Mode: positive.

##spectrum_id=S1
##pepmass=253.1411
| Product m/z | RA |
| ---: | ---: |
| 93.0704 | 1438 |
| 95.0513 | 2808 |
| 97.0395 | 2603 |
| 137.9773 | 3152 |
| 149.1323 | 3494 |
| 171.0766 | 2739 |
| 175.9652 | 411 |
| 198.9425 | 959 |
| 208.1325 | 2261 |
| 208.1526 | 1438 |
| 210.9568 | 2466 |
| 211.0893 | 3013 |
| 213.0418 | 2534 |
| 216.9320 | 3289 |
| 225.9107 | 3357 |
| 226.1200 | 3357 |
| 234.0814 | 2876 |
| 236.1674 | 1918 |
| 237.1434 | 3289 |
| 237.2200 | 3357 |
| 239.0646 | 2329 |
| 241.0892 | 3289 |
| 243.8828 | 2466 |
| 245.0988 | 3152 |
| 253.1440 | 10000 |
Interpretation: No formula scored well. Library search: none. Retention time: 195 s.

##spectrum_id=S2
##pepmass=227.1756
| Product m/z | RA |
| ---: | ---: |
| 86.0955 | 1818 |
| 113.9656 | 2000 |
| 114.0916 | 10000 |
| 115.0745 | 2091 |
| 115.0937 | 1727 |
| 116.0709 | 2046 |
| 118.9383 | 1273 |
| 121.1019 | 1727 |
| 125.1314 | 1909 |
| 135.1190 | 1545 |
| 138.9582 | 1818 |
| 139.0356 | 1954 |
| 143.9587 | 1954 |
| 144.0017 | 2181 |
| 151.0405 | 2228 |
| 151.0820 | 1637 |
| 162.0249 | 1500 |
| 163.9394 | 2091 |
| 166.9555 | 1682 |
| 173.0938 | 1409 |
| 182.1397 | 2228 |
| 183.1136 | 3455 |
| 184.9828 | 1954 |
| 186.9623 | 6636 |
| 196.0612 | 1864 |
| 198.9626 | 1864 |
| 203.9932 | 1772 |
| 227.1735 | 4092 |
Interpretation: Ion formula probably C12H23N2O2+. A better scan would help confirm this. Some main peaks are unassigned, so the spectrum may be mixed. Retention time: 84 s.

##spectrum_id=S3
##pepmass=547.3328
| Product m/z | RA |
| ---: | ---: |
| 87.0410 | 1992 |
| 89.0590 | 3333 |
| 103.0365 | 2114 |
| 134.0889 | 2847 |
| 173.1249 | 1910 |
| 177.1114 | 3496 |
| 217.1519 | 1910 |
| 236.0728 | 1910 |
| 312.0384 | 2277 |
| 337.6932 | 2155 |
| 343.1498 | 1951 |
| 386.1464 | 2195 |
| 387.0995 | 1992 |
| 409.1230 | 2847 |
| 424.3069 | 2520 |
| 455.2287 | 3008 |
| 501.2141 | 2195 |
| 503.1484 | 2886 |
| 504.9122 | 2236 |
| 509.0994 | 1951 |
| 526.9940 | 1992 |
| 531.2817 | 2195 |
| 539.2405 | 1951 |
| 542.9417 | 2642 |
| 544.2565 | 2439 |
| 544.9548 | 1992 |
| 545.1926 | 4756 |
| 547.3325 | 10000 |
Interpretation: Ion formula probably C24H51O13+. A better scan would help confirm this. Some main peaks are unassigned, so the spectrum may be mixed. Retention time: 178 s.

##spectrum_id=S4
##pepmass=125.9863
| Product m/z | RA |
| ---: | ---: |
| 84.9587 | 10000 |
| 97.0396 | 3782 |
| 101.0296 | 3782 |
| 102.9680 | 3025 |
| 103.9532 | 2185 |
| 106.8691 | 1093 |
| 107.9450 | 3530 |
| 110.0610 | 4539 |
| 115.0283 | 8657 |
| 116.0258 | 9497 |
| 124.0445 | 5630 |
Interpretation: No formula scored well. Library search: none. Retention time: 63 s.

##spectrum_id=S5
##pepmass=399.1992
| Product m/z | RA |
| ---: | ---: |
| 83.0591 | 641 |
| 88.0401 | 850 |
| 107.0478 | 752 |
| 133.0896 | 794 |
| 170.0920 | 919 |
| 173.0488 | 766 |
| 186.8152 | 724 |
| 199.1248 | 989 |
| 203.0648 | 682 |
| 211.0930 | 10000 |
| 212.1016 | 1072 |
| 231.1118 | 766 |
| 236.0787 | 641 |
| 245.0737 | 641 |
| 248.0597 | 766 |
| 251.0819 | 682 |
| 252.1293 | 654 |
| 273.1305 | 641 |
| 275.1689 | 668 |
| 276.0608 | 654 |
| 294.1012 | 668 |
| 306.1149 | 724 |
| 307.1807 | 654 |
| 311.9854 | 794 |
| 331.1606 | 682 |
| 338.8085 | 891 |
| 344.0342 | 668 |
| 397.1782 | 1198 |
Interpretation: Tentatively Azelaic acid, O=C(O)CCCCCCCC(=O)O (C9H16O4, [2M+Na]+). Another ion of the same compound would help confirm this. Retention time: 193 s.

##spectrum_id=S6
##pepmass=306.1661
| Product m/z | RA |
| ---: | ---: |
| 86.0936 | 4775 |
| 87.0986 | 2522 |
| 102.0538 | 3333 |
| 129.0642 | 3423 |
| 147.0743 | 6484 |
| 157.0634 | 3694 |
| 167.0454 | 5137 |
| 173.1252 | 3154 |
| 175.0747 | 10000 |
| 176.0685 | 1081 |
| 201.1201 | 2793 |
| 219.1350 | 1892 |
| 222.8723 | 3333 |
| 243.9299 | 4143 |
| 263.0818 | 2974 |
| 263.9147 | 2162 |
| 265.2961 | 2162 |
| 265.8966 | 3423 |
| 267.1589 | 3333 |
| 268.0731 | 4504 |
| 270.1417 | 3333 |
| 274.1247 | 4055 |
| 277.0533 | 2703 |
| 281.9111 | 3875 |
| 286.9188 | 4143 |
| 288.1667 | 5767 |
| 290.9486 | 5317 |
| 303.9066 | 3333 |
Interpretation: Neutral losses: 2 H2O to 270.1417. By mass alone: 102.0538 C4H8NO2+. No formula scored well. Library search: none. Retention time: 47 s.

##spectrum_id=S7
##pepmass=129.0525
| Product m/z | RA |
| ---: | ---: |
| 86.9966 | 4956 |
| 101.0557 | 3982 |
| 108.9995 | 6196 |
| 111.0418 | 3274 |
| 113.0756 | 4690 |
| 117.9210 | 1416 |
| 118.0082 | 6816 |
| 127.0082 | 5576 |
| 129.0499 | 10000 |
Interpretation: Neutral losses: H2O to 111.0418, CO to 101.0557. No formula scored well. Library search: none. Retention time: 69 s.

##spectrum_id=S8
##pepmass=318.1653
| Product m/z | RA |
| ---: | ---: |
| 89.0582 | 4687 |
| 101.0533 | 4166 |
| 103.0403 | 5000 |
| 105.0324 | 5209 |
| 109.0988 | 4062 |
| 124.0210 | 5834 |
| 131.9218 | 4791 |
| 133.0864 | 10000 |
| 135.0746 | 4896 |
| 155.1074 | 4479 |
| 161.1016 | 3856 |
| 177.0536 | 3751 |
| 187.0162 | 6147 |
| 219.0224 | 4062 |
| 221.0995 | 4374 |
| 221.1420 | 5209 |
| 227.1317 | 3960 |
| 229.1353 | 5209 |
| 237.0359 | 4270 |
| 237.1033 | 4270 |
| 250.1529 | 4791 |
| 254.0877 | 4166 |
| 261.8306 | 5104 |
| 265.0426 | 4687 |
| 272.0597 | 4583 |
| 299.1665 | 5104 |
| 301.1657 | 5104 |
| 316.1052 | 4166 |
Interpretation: By mass alone: 155.1074 C9H15O2+, 133.0864 C6H13O3+. Commonly read as 133.0864 (polyethylene glycol unit), though other structures fit. No formula scored well. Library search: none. Retention time: 185 s.

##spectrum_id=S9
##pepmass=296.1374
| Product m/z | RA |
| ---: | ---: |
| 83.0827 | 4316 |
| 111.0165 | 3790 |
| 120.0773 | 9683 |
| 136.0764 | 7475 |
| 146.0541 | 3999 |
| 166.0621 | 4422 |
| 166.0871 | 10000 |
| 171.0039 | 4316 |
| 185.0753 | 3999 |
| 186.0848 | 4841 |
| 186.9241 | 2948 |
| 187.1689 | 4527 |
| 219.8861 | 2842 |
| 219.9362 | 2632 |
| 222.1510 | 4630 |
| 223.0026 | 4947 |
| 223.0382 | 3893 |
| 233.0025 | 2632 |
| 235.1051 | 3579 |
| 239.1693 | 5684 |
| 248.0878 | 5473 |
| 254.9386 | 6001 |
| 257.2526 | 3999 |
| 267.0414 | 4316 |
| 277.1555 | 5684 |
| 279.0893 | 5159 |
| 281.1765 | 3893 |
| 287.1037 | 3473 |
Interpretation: By mass alone: 166.0871 C9H12NO2+, 136.0764 C8H10NO+. Commonly read as 136.0764 (tyrosine immonium), though other structures fit. No formula scored well. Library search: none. Retention time: 123 s.

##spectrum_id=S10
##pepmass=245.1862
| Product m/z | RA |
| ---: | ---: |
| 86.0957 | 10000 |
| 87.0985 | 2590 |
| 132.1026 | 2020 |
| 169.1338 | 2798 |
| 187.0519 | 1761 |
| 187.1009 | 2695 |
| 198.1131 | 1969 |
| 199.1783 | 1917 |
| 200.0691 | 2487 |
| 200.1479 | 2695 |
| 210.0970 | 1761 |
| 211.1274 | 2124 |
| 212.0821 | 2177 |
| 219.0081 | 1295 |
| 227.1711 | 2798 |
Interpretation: Neutral losses: CH2O2 to 199.1783. By mass alone: 132.1026 C6H14NO2+, 86.0957 C5H12N+. Commonly read as 86.0957 (leucine or isoleucine immonium), though other structures fit. No formula scored well. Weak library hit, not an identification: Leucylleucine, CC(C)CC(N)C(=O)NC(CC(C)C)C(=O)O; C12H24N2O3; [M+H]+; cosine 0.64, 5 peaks. Retention time: 144 s.

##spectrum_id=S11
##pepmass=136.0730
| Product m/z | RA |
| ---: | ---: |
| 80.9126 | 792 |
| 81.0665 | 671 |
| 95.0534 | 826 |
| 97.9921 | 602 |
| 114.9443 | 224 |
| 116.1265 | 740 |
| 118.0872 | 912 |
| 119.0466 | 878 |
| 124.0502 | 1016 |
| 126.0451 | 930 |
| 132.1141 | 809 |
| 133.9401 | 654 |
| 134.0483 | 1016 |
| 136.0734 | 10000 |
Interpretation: No formula scored well. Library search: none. Retention time: 101 s.

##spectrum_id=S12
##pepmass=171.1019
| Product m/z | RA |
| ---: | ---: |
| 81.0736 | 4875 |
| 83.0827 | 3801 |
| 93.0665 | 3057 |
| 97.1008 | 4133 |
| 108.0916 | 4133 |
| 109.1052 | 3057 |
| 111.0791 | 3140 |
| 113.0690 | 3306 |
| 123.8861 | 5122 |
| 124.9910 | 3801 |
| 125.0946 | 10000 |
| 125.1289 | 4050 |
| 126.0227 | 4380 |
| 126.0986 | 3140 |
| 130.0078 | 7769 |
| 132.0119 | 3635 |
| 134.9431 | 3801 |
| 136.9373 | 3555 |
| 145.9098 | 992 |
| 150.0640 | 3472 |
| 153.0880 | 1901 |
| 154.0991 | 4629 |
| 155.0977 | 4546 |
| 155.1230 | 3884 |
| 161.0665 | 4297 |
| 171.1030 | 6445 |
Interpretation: Neutral losses: CH2O2 to 125.0946, C2H4O2 to 111.0791, C2H2O3 to 97.1008. Composition C9H15O3+; not identified further. A better scan would help confirm this. Some main peaks are unassigned, so the spectrum may be mixed. Retention time: 194 s.

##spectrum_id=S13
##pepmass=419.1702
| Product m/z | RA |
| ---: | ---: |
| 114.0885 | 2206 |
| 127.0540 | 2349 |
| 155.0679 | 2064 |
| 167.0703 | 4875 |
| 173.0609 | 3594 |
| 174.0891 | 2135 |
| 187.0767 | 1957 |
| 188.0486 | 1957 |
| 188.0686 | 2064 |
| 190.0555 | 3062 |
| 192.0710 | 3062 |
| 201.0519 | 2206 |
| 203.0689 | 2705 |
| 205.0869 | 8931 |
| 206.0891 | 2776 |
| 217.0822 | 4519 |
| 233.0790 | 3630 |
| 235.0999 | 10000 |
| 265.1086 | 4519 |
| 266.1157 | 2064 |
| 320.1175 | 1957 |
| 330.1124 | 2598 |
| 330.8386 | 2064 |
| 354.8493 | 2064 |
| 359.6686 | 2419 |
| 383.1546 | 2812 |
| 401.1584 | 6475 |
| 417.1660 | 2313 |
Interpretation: Ion formula probably C22H27O8+. A better scan would help confirm this. Retention time: 193 s.

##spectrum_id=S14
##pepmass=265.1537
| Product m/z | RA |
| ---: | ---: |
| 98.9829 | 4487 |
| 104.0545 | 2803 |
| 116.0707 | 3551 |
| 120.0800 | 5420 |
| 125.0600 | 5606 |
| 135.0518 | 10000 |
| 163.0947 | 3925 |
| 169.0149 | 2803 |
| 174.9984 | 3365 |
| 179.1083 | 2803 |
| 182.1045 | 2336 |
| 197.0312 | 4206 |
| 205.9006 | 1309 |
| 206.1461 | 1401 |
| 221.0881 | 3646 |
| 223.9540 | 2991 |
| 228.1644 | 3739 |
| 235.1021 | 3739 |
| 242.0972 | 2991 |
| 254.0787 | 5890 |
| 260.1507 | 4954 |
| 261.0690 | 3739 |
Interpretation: By mass alone: 125.0600 C7H9O2+, 116.0707 C5H10NO2+. No formula scored well. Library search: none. Retention time: 138 s.

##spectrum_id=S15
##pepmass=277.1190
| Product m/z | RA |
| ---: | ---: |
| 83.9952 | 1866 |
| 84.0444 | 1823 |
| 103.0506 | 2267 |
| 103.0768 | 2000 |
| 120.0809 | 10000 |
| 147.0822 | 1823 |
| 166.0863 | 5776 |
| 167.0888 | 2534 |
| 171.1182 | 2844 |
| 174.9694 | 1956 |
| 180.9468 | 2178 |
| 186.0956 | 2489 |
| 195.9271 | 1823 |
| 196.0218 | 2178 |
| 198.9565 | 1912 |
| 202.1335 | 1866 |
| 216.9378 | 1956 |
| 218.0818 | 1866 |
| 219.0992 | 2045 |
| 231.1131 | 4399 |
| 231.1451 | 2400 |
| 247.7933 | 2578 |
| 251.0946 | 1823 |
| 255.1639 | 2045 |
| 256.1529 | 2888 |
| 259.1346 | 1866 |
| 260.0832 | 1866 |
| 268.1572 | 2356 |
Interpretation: By mass alone: 120.0809 C8H10N+, 84.0444 C4H6NO+. Commonly read as 120.0809 (phenylalanine immonium), 84.0444 (glutamate or glutamine fragment), though other structures fit. Formula candidates: C14H17N2O4+ (score 0.28, explains 28%). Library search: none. Retention time: 161 s.

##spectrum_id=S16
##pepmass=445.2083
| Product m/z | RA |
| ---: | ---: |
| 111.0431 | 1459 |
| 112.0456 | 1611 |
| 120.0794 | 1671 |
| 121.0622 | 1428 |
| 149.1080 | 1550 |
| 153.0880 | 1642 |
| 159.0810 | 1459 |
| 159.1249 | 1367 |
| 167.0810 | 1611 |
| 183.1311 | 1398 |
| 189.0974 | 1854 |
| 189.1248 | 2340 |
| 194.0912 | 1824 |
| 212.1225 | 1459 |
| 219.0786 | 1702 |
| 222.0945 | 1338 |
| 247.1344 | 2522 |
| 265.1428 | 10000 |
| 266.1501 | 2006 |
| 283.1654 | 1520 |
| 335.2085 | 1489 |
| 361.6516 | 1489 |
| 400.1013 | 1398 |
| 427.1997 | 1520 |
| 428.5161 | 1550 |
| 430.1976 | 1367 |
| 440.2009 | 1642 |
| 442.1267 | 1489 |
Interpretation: Neutral losses: C6H12O6 to 265.1428. No formula scored well. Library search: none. Retention time: 158 s.

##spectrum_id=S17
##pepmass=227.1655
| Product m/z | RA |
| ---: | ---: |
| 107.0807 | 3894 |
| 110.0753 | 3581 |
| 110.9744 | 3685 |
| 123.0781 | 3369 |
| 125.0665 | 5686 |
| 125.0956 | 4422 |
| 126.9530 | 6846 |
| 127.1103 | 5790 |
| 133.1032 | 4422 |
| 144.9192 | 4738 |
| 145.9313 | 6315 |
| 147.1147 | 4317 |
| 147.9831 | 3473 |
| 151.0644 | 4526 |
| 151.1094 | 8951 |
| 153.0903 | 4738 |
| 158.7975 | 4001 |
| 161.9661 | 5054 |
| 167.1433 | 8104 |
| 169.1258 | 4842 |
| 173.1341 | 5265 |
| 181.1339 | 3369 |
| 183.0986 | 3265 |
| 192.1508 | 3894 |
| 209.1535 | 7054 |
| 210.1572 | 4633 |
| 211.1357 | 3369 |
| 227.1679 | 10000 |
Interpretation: Neutral losses: H2O to 209.1535, C2H4O2 to 167.1433. No formula scored well. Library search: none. Retention time: 187 s.

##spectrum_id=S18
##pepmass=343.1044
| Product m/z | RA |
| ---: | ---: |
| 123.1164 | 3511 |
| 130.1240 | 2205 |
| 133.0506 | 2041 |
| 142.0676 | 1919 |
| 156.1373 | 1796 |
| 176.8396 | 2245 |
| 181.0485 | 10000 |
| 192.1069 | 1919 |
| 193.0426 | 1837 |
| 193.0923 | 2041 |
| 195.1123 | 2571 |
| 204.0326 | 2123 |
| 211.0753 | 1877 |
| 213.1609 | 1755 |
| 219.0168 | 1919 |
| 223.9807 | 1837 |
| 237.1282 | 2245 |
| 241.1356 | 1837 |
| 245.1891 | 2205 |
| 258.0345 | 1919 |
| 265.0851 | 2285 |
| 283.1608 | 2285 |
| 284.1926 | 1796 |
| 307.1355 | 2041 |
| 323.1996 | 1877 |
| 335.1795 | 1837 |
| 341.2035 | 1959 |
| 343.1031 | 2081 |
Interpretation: Neutral losses: C6H10O5 to 181.0485. Ion formula probably C15H19O9+. A better scan would help confirm this. Some main peaks are unassigned, so the spectrum may be mixed. Retention time: 177 s.

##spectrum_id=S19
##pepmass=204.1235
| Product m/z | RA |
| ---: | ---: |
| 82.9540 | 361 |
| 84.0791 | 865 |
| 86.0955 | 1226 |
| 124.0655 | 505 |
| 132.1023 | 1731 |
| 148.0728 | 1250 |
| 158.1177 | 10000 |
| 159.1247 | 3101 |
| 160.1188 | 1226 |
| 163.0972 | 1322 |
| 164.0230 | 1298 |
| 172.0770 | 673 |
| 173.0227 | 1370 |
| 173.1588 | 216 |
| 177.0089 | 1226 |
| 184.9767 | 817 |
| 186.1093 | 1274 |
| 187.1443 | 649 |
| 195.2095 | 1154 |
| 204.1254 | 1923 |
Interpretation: Ion formula probably C9H18NO4+. Likely class: Carboxylic acids and derivatives. A better scan would help confirm this. Retention time: 165 s.

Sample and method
Source: Homo sapiens
Mass spectrometer: maXis
Study design: Skin molecules were sampled by swabbing the hands of volunteers and their mobile phones to test whether traces of a person can be detected on objects. Runs cover several hand samples per volunteer plus one phone sample.
Extract: ethanol-water (1:1)
Material: hand skin swab
Clinical group: healthy
Method: C18 reverse phase, ESI positive, maXis
Project: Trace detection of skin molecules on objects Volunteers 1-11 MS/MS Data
